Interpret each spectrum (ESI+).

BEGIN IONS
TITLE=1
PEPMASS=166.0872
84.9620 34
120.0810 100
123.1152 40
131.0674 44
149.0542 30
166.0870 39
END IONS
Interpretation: Likely formula C9H11NO2 ([M+H]+, ion C9H12NO2+). tR 49 s.

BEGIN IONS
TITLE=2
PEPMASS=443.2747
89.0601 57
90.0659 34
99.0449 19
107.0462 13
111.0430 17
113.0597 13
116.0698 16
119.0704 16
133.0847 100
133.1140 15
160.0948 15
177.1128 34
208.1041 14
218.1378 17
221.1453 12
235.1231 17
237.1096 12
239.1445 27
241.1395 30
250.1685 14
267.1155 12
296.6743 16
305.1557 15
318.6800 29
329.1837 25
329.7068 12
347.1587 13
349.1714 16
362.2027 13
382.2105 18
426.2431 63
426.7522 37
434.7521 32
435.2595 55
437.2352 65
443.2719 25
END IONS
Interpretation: Small ions: 116.0698 C5H10NO2+, 89.0601 C4H9O2+. Possible markers: 89.0601 (polyethylene glycol unit). No formula scored well. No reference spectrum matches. tR 194 s.

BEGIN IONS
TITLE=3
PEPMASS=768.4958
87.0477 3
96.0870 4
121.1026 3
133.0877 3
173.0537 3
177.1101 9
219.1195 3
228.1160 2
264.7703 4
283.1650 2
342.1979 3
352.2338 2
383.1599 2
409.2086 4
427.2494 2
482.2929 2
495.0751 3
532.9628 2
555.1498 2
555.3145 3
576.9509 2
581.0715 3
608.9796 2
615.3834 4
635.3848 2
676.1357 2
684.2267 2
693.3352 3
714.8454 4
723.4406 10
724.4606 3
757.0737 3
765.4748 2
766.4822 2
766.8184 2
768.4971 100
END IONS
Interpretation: Neutral losses: C2H7N to 723.4406. Small ions: 173.0537 C6H9N2O4+, 121.1026 C9H13+. No formula scored well. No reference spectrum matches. tR 189 s.

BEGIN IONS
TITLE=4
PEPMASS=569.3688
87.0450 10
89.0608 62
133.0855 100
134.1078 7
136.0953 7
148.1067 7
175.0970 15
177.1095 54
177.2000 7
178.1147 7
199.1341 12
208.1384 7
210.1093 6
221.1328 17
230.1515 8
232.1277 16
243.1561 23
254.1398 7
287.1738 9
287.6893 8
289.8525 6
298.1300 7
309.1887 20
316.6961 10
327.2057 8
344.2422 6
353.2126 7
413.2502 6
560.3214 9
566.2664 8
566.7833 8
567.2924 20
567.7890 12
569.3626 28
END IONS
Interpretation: Small ions: 136.0953 C5H14NO3+, 89.0608 C4H9O2+, 87.0450 C4H7O2+. Possible markers: 89.0608 (polyethylene glycol unit). No formula scored well. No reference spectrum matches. tR 212 s.

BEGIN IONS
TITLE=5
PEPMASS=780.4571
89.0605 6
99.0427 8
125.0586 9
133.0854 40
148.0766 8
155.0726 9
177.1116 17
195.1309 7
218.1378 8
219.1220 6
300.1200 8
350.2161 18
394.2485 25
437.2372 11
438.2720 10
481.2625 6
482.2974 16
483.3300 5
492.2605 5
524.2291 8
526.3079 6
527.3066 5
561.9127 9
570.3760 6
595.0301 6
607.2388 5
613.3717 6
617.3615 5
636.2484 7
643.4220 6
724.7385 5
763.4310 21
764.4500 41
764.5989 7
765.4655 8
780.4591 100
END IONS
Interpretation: Neutral losses: NH3 to 763.4310. Small ions: 89.0605 C4H9O2+. No formula scored well. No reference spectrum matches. tR 187 s.

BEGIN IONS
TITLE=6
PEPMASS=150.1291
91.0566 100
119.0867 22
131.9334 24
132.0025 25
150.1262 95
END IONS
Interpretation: Best ion formula, uncertain: C10H16N+. A better scan would help confirm this. Some main peaks are unassigned, so the spectrum may be mixed. tR 99 s.

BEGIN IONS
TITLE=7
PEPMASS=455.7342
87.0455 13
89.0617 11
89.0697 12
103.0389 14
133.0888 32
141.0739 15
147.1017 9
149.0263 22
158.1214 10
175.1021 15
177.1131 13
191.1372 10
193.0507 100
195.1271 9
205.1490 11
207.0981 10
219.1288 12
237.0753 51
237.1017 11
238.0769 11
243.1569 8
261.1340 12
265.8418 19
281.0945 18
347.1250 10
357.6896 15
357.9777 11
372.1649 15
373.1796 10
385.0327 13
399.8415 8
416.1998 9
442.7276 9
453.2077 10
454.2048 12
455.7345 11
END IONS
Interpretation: Small ions: 89.0697 C3H9N2O+, 87.0455 C4H7O2+. No formula scored well. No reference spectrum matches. tR 232 s.

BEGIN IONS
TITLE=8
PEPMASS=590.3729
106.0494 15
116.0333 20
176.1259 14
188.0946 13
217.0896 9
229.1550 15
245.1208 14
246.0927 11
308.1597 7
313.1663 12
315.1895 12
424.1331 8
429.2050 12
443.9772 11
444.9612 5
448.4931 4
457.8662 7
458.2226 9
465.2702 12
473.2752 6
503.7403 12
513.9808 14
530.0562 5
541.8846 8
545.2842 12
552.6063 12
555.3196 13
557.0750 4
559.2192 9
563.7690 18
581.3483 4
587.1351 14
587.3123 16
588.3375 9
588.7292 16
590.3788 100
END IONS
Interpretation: Small ions: 116.0333 C4H6NO3+, 106.0494 C3H8NO3+. No formula scored well. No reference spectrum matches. tR 154 s.

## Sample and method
Sample origin: Homo sapiens
Instrument: maXis
Preparation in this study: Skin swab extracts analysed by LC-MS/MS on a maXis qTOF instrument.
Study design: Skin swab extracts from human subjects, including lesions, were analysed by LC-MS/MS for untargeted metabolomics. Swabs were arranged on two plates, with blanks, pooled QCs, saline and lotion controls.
Run details: material: skin swab extract
Study: skin swabs
